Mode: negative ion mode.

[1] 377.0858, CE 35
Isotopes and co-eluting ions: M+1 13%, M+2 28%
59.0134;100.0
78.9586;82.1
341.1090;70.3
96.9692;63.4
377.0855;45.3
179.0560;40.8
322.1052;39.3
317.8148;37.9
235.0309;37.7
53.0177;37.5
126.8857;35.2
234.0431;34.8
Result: Best ion formula, uncertain: C11H22O12P-. RT = 374 s

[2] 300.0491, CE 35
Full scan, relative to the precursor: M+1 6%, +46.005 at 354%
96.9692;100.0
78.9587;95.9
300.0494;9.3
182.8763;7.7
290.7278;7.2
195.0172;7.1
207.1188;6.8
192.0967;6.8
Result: [M-H]- of C8H16NO9P; a weak lead is N-Acetyl-glucosamine 1-phosphate, CC(=O)NC1C(OP(=O)(O)O)OC(CO)C(O)C1O or something close to it. Confidence 0.65. RT = 380 s.
Structure candidates for C8H16NO9P [M-H]-, most likely first: N-Acetyl-glucosamine 1-phosphate, CC(=O)NC1C(OP(=O)(O)O)OC(CO)C(O)C1O, p=0.45 | CC(=O)NC1C(O)C(CO)OC(OP(=O)(O)O)C1O, p=0.07 | CC(=O)NC1C(O)OC(CO)C(OP(=O)(O)O)C1O, p=0.06 | N-Acetyl-D-Glucosamine 6-Phosphate, CC(=O)NC1C(O)OC(COP(=O)(O)O)C(O)C1O, p=0.06 | CC(=O)NC1C(CO)OC(OP(=O)(O)O)C(O)C1O, p=0.06 | other, p=0.30
Annotated peaks: 300.0494 precursor | 96.9692 H2O4P- | 78.9587 O3P-

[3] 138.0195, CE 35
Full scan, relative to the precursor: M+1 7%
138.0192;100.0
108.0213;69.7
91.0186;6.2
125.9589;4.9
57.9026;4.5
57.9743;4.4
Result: Ion C6H4NO3-, likely [M-H]- of C6H5NO3; structure open. RT = 379 s

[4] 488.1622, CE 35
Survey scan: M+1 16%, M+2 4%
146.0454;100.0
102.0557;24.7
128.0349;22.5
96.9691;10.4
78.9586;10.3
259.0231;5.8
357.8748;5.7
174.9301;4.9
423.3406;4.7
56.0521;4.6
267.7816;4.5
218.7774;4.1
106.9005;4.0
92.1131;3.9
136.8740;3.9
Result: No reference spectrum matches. Formula: undetermined. RT = 373 s

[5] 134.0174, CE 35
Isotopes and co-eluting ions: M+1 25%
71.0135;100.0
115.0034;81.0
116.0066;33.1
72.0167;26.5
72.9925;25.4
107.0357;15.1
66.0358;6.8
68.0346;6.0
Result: [M-H]- of C4H6O5, probably Malic acid, O=C(O)CC(O)C(=O)O. What was isolated is the M+1 isotope of that ion. Confidence 0.77. RT = 379 s

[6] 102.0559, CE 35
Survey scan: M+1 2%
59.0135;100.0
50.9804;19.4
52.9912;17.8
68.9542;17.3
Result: Ion C4H8NO2-, likely [M-H]- of C4H9NO2; structure open. A better scan would help confirm this. Confidence 0.79. RT = 373 s.
Structure candidates for C4H9NO2 [M-H]-, most likely first: Isobutyl nitrite, CC(C)CON=O, p=0.22 | other, p=0.78
Annotated peaks: 59.0135 C2H3O2- (loss of C2H5N)

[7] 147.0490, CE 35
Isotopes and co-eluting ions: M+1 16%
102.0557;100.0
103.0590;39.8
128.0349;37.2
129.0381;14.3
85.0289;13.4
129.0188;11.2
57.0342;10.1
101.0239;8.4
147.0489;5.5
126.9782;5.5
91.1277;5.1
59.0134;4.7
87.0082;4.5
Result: Ion C5H8NO4-, likely [M-H]- of C5H9NO4; structure open. What was isolated is the M+1 isotope of that ion. Confidence 0.91. RT = 373 s

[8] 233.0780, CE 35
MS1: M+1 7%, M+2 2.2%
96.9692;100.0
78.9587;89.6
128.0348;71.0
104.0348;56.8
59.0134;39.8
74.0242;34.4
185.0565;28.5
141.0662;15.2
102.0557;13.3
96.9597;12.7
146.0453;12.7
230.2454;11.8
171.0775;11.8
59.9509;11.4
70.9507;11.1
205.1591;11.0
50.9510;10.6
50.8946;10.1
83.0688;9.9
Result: Composition C8H13N2O6-; not identified further. Class: Carboxylic acids and derivatives. Confidence 1.00. RT = 376 s.
Annotated peaks: 185.0565 C7H9N2O4- (loss of CH4O2) | 171.0775 C7H11N2O3- (loss of CH2O3) | 146.0453 C5H8NO4- (loss of C3H5NO2) | 141.0662 C6H9N2O2- (loss of C2H4O4) | 128.0348 C5H6NO3- | 104.0348 C3H6NO3- | 102.0557 C4H8NO2- | 74.0242 C2H4NO2- | 59.0134 C2H3O2-

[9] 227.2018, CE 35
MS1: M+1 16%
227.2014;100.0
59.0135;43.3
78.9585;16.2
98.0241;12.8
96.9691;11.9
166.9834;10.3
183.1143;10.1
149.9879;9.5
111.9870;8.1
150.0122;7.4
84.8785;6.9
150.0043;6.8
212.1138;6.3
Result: Ion C14H27O2-, likely [M-H]- of C14H28O2; structure open. RT = 375 s

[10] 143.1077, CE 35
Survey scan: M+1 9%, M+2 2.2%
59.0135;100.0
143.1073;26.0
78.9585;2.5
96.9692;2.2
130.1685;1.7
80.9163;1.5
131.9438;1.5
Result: Ion C8H15O2-, likely [M-H]- of C8H16O2; structure open. Confidence 0.84. RT = 373 s.
Structure candidates for C8H16O2 [M-H]-, most likely first: octanoate, CCCCCCCC(=O)O, p=0.09 | Hexyl acetate, CCCCCCOC(C)=O, p=0.06 | 3,3-dimethylhexanoic acid, CCCC(C)(C)CC(=O)O, p=0.03 | oct-4-ene-1,2-diol, CCCC=CCC(O)CO, p=0.03 | 3,5-dimethylhexanoic acid, CC(C)CC(C)CC(=O)O, p=0.03 | other, p=0.76
Annotated peaks: 143.1073 precursor | 59.0135 C2H3O2- (loss of C6H12)

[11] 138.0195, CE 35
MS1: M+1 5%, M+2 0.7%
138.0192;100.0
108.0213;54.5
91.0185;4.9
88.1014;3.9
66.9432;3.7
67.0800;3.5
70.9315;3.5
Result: Tentatively 2-nitrophenol, O=[N+]([O-])c1ccccc1O (C6H5NO3, [M-H]-). RT = 374 s

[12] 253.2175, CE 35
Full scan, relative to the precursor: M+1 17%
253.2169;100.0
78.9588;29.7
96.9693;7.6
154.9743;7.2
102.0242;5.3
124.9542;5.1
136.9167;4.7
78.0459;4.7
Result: Best ion formula, uncertain: C16H29O2-. RT = 376 s

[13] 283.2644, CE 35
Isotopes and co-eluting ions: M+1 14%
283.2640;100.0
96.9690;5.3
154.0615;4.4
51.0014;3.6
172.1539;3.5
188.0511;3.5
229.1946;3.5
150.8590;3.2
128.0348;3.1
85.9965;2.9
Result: Best ion formula, uncertain: C18H35O2-. RT = 375 s

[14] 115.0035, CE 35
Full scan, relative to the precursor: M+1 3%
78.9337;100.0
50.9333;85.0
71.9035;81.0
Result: Best ion formula, uncertain: C4H3O4-. A better scan would help confirm this. Some main peaks are unassigned, so the spectrum may be mixed. RT = 379 s

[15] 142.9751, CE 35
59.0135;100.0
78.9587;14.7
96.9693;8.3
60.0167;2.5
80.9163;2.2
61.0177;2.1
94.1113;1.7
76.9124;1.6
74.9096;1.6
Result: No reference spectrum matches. Formula: undetermined. The spectrum may be mixed. RT = 380 s

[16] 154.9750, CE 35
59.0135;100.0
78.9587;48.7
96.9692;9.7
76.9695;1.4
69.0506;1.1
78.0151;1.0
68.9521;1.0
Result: Tentatively 2-Phosphoglycolic Acid, O=C(O)COP(=O)(O)O (C2H5O6P, [M-H]-). Confidence 0.70. RT = 378 s.
Structure candidates for C2H5O6P [M-H]-, most likely first: 2-Phosphoglycolic Acid, O=C(O)COP(=O)(O)O, p=0.70 | other, p=0.30
Annotated peaks: 96.9692 H2O4P- (loss of C2H2O2) | 78.9587 O3P- (loss of C2H4O3) | 59.0135 C2H3O2- (loss of HO4P)

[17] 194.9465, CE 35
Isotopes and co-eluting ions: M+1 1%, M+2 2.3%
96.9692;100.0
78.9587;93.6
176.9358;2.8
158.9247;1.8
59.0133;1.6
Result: Reads as inorganic or metal-containing ion. Confidence 0.80. RT = 380 s

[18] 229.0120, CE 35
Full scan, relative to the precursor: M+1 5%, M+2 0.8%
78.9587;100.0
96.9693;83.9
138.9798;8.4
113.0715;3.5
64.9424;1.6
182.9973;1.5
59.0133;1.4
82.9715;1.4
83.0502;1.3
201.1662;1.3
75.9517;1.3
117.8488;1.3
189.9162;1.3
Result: Tentatively Ribose-5-phosphate, O=CC(O)C(O)C(O)COP(=O)(O)O (C5H11O8P, [M-H]-). Confidence 0.59. RT = 376 s.
Structure candidates for C5H11O8P [M-H]-, most likely first: Ribose-5-phosphate, O=CC(O)C(O)C(O)COP(=O)(O)O, p=0.59 | Ribose 5-phosphate, O=P(O)(O)OCC1OC(O)C(O)C1O, p=0.08 | other, p=0.33
Annotated peaks: 138.9798 C2H4O5P- (loss of C3H6O3) | 96.9693 H2O4P- | 78.9587 O3P-

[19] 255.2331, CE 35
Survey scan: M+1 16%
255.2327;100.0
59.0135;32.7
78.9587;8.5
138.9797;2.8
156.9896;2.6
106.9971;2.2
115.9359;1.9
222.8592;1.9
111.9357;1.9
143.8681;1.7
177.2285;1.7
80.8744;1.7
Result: Composition C16H31O2-; not identified further. A better scan would help confirm this. Confidence 0.96. RT = 376 s.
Structure candidates for C16H32O2 [M-H]-, most likely first: tetradecan-2-yl acetate, CCCCCCCCCCCCC(C)OC(C)=O, p=0.05 | Tetradecyl acetate, CCCCCCCCCCCCCCOC(C)=O, p=0.04 | tetradecan-6-yl acetate, CCCCCCCCC(CCCCC)OC(C)=O, p=0.03 | tetradecan-7-yl acetate, CCCCCCCC(CCCCCC)OC(C)=O, p=0.03 | other, p=0.85
Annotated peaks: 255.2327 precursor | 59.0135 C2H3O2-

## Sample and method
Source: Vibrio cholerae
Mass spectrometer: Thermo Fusion Orbitrap
Sample: strain: N16961 background; method: hilic neg; material: bacterial cells; factor: mutanat; sample source: Bacterial origin
Data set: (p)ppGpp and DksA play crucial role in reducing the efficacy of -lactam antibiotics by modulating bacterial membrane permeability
